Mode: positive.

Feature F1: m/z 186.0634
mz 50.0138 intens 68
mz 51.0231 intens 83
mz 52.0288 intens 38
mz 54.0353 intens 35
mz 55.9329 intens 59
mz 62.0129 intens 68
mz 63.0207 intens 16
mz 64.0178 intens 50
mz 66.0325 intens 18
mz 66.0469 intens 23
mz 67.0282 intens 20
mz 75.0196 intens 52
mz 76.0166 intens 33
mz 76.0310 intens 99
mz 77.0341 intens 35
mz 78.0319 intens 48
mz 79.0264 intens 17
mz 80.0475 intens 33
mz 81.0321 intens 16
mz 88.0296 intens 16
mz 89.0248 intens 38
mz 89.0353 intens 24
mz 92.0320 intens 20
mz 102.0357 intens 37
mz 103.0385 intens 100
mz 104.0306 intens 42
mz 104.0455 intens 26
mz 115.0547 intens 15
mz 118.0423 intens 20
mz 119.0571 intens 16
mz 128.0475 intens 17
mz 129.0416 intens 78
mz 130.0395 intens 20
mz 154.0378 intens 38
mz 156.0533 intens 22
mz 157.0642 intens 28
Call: Mass differences fit CH2O to 156.0533, CH4O to 154.0378. Fragments with one fitting formula: 67.0282 C3H3N2+, 51.0231 C4H3+. tR 0.7 min.

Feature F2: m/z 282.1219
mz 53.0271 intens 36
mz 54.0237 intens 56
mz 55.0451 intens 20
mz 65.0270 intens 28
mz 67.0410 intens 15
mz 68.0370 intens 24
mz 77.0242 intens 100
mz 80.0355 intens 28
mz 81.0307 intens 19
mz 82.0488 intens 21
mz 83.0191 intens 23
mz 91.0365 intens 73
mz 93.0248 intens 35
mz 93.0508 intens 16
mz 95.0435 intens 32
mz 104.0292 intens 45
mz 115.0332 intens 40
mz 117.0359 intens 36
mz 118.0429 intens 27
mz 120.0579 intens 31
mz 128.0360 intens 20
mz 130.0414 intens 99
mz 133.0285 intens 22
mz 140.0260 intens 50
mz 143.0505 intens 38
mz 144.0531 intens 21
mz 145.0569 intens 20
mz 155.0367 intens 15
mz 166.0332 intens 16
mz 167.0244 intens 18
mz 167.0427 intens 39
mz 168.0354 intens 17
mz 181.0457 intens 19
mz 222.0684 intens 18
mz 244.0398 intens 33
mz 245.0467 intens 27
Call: Ion formula probably C16H16N3O2+. A better scan would help confirm this. (p = 0.73). tR 0.8 min.
Peak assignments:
133.0285 C8H5O2+

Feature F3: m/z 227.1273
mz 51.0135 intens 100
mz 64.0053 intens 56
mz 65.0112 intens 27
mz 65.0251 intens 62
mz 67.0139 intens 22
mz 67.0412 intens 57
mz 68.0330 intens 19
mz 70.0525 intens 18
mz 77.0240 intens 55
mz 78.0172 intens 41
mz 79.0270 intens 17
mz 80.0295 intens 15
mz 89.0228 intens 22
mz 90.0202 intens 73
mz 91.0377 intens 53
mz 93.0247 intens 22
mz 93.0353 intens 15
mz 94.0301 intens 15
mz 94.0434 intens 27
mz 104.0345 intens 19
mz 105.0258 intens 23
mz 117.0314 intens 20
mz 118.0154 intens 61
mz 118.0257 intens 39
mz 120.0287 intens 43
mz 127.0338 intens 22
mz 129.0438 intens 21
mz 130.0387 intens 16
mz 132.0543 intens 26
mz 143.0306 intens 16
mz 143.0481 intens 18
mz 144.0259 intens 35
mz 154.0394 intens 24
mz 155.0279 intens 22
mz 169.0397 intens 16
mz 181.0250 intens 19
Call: Fragments with one fitting formula: 91.0377 C3H7O3+, 89.0228 C3H5O3+. tR 0.9 min.

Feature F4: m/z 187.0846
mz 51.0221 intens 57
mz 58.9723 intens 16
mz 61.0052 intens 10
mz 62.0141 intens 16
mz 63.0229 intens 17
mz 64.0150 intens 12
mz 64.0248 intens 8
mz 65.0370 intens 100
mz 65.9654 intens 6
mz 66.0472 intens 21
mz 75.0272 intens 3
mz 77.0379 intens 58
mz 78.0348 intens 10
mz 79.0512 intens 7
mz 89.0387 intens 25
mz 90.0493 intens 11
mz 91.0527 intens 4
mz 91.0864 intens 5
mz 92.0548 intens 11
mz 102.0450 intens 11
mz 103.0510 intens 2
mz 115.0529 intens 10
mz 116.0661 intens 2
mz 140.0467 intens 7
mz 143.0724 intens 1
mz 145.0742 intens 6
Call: Ion formula probably C11H11N2O+. Another ion of the same compound would help confirm this. (p = 0.60). tR 1.4 min.
Peak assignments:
145.0742 C9H9N2+ (loss of C2H2O)
115.0529 C9H7+ (loss of C2H4N2O)
89.0387 C7H5+ (loss of C4H6N2O)
78.0348 C5H4N+
77.0379 C6H5+
65.0370 C5H5+
63.0229 C5H3+
51.0221 C4H3+

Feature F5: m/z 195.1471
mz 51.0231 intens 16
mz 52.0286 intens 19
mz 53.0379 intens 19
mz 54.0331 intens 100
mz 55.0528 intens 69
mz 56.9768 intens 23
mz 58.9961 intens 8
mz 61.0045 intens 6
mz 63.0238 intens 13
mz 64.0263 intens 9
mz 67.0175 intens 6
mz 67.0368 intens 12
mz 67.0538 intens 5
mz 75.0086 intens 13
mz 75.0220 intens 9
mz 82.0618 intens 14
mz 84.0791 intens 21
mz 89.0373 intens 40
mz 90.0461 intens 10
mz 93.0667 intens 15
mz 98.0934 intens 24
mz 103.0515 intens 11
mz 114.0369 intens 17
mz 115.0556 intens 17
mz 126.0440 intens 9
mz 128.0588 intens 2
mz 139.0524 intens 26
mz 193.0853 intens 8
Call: Ion formula probably C11H19N2O+. A better scan would help confirm this. (p = 0.78). tR 1.4 min.
Peak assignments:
89.0373 C7H5+
84.0791 C5H10N+
67.0538 C5H7+
67.0175 C4H3O+
63.0238 C5H3+
55.0528 C4H7+
54.0331 C3H4N+
53.0379 C4H5+
51.0231 C4H3+

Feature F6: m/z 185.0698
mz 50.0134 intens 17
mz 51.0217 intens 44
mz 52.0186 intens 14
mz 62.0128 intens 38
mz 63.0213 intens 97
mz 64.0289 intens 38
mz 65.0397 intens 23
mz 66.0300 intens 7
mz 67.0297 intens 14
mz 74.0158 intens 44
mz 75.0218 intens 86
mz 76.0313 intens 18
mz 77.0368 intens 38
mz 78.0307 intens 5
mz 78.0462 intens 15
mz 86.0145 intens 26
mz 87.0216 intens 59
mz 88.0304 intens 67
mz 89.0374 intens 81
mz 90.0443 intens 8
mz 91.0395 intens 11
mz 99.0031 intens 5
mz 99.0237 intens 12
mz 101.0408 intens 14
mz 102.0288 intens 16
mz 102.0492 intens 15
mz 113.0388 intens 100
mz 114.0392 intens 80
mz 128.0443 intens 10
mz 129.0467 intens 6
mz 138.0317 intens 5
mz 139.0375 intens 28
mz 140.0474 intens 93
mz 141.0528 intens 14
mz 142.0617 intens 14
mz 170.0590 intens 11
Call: C11H9N2O+; most likely C11H8N2O as [M+H]+. No structure assigned. (p = 0.75). tR 1.5 min.
Peak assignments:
140.0474 C10H6N+ (loss of CH3NO)
113.0388 C9H5+ (loss of C2H4N2O)
89.0374 C7H5+ (loss of C4H4N2O)
77.0368 C6H5+
67.0297 C3H3N2+
65.0397 C5H5+
63.0213 C5H3+
52.0186 C3H2N+
51.0217 C4H3+

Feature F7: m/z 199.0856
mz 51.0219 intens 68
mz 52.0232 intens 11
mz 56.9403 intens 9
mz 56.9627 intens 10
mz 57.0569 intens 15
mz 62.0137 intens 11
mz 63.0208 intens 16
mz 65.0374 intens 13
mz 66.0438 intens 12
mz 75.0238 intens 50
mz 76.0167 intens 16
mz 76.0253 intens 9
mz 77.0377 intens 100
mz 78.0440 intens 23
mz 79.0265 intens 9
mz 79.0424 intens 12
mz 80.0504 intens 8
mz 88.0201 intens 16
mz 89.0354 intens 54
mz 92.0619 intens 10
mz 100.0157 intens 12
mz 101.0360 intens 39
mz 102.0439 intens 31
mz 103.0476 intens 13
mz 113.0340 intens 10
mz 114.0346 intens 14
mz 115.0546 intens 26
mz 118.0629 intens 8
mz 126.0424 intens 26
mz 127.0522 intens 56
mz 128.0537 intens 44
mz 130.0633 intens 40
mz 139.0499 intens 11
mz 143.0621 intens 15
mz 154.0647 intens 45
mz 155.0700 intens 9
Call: Ion formula probably C12H11N2O+. tR 1.6 min.

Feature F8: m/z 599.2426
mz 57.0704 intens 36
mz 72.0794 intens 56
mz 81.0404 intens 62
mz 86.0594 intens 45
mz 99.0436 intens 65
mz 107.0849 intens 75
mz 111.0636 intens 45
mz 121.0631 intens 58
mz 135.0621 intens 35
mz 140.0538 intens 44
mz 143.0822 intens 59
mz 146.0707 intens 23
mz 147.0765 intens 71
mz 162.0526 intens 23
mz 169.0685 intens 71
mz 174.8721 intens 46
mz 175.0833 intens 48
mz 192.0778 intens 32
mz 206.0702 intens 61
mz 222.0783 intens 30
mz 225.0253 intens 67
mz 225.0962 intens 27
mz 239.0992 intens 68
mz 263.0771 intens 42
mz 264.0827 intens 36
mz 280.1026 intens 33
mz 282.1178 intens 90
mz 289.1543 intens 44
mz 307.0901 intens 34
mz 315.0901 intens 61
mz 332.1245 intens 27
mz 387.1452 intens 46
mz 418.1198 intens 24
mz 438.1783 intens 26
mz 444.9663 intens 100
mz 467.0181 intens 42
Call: Fragments with one fitting formula: 86.0594 C4H8NO+, 72.0794 C4H10N+, 57.0704 C4H9+. tR 1.8 min.

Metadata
Source: Antarctic bacteria
MS platform: Agilent QTOF
Preparation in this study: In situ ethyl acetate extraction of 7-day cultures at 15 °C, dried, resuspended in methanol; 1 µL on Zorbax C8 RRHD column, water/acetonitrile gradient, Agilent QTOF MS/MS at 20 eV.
This injection: medium: M2
Project: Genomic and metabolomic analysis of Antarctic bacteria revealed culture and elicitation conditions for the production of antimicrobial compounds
